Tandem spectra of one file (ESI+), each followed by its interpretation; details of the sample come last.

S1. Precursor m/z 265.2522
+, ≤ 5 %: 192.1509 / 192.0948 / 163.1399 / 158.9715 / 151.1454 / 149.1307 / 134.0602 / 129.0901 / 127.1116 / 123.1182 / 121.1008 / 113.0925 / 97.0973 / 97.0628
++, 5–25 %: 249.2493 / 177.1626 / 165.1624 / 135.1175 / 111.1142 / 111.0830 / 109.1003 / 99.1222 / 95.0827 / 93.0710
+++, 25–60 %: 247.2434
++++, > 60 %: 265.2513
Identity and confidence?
Composition C18H33O+; not identified further. A better scan would help confirm this. Eluted at 461 s.

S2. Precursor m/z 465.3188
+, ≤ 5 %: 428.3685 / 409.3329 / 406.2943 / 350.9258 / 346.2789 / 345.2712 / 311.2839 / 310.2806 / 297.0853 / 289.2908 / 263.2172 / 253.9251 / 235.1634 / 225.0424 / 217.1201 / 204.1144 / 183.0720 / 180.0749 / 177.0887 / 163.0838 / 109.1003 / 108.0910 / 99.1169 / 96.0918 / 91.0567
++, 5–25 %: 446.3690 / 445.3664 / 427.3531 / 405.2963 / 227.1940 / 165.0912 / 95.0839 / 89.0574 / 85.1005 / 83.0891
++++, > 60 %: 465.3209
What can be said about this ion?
Losses from the precursor: C2H4O2 to 405.2963. Fragments with one fitting formula: 165.0912 C10H13O2+, 109.1003 C8H13+, 99.1169 C7H15+, 85.1005 C6H13+. Eluted at 461 s.

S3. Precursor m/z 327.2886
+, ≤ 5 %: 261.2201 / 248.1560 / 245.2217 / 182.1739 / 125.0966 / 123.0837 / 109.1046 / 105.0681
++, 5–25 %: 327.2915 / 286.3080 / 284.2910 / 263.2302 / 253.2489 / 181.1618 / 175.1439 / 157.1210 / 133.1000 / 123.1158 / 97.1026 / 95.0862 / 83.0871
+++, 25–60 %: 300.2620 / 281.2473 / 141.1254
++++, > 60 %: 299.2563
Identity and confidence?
Tentative composition C20H39O3+. A better scan would help confirm this. Eluted at 464 s.
Fragment ions: 123.1158 C9H15+; 125.0966 C8H13O+; 133.1000 C10H13+ loss of C10H26O3; 157.1210 C9H17O2+ loss of C11H22O; 261.2201 C18H29O+ loss of C2H10O2; 281.2473 C18H33O2+ loss of C2H6O; 299.2563 C18H35O3+ loss of C2H4; 327.2915 C20H39O3+ (precursor)

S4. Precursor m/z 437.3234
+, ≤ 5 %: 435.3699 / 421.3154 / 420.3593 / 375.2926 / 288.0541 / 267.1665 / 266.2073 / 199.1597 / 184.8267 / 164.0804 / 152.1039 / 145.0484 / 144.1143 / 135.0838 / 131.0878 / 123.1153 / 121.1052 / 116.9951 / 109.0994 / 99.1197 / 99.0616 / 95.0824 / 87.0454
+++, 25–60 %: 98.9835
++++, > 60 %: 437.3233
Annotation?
Tentative composition C24H46NaO5+. This ion alone may not settle the call. Eluted at 464 s.
Fragment ions: 123.1153 C9H15+; 145.0484 C6H9O4+; 437.3233 C24H46NaO5+ (precursor)

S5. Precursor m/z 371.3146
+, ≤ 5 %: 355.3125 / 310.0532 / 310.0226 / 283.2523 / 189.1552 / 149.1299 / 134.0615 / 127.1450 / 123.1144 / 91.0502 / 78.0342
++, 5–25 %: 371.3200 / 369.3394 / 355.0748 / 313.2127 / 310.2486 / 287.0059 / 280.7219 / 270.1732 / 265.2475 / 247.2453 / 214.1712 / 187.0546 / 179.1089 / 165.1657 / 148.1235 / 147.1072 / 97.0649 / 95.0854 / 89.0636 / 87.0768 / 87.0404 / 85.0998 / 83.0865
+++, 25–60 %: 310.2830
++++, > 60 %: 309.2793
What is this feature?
Tentative composition C22H43O4+. Eluted at 465 s.
Fragment ions: 85.0998 C6H13+; 95.0854 C7H11+; 97.0649 C6H9O+; 309.2793 C20H37O2+ loss of C2H6O2

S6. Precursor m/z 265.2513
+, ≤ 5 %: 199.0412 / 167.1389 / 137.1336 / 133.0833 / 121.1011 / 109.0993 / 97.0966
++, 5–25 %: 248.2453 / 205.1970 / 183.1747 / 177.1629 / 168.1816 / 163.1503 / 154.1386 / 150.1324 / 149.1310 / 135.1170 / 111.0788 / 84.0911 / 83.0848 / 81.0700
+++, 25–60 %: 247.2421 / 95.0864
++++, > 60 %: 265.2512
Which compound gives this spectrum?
Composition C18H33O+; not identified further. Eluted at 466 s.

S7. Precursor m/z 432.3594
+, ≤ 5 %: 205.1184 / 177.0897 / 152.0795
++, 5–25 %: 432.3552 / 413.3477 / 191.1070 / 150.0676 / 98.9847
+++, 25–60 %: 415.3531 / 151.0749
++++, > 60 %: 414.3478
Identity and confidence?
Tentative composition C26H46N3O2+. A better scan would help confirm this. Eluted at 468 s.
Fragment ions: 151.0749 C9H11O2+; 177.0897 C11H13O2+; 191.1070 C12H15O2+; 414.3478 C26H44N3O+ loss of H2O; 432.3552 C26H46N3O2+ (precursor)

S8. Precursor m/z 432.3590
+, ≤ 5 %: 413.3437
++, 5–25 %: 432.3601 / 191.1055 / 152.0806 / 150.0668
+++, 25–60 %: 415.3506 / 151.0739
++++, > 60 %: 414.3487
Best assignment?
Tentative composition C26H46N3O2+. A better scan would help confirm this. Eluted at 469 s.
Fragment ions: 151.0739 C9H11O2+; 152.0806 C7H10N3O+; 191.1055 C12H15O2+; 414.3487 C26H44N3O+ loss of H2O; 432.3601 C26H46N3O2+ (precursor)

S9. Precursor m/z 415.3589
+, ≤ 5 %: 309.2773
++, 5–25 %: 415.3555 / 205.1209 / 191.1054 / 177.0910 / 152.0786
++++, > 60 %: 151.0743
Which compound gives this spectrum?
Tentative composition C28H47O2+. Class: Prenol lipids. Eluted at 469 s.
Structure candidates for C28H46O2 [M+H]+, most likely first: CC(C)=CCCC(C)CCCC(C)CCCC1(C)CCc2cc(O)c(C)c(C)c2O1: 28%; CC(C)=CCCC(C)CCCC(C)CCCC1(C)CCc2c(C)c(O)cc(C)c2O1: 13%; not listed: 59%
Fragment ions: 151.0743 C9H11O2+; 177.0910 C11H13O2+; 191.1054 C12H15O2+; 205.1209 C13H17O2+; 309.2773 C20H37O2+ loss of C8H10; 415.3555 C28H47O2+ (precursor)

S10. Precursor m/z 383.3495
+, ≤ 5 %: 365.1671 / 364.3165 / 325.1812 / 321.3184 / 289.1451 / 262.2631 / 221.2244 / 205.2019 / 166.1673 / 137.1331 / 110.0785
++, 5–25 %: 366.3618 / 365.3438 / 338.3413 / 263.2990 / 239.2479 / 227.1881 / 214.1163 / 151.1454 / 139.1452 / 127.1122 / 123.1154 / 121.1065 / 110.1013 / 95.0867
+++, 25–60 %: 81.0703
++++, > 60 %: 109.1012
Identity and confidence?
Tentative composition C24H47O3+. Eluted at 469 s.
Fragment ions: 81.0703 C6H9+; 109.1012 C8H13+; 123.1154 C9H15+; 127.1122 C8H15O+; 221.2244 C16H29+ loss of C8H18O3

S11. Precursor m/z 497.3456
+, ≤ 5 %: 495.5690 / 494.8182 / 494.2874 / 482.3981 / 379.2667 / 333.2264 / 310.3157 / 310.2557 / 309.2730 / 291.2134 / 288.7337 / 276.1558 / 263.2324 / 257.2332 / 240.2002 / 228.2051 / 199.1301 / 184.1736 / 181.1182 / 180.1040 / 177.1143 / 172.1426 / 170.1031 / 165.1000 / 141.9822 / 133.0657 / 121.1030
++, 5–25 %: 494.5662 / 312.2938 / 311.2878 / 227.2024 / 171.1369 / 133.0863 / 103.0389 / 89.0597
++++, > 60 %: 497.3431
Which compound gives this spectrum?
Tentative composition C28H49O7+. Eluted at 470 s.

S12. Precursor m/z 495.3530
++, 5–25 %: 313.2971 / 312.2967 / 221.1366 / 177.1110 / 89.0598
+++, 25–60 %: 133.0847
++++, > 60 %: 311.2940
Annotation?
Tentative composition C24H52N2O6P+. A better scan would help confirm this. Eluted at 472 s.
Fragment ions: 311.2940 C20H39O2+ loss of C4H13N2O4P

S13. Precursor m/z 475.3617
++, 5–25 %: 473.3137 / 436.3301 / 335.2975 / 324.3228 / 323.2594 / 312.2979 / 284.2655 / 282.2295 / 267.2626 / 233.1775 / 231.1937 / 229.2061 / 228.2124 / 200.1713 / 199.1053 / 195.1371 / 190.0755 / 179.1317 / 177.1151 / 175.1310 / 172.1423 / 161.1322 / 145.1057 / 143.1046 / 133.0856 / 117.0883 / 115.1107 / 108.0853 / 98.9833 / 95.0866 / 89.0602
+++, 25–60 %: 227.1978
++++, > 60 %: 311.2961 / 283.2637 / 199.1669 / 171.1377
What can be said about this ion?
Tentative composition C26H51O7+. A better scan would help confirm this. Eluted at 472 s.

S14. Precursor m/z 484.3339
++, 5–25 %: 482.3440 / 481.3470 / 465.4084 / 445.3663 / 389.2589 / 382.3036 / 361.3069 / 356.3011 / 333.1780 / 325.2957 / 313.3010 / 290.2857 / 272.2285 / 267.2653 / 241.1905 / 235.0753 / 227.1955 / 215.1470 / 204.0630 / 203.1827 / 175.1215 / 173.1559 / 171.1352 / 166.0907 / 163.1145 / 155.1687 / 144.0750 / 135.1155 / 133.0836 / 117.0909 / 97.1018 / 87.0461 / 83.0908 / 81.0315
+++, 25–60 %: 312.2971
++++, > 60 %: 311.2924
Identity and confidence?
Fragments with one fitting formula: 135.1155 C10H15+, 117.0909 C6H13O2+, 97.1018 C7H13+. Eluted at 472 s.

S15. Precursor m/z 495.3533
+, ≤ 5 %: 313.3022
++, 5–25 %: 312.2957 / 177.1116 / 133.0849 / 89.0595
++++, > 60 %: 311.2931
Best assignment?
Tentative composition C24H52N2O6P+. A better scan would help confirm this. Eluted at 474 s.
Fragment ions: 311.2931 C20H39O2+ loss of C4H13N2O4P

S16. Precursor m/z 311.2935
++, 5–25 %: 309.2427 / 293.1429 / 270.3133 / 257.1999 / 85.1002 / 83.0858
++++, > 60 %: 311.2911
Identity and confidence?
C20H39O2+; most likely C20H38O2 as [M+H]+. No structure assigned. Eluted at 474 s.

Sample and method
Source: Homo sapiens
Acquired on: maXis
Study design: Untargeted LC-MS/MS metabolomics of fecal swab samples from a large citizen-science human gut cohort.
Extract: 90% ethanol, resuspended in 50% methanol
Clinical group: unhealthy (not otherwise specified)
Material: feces
Dataset: AmericanGut3K dataset
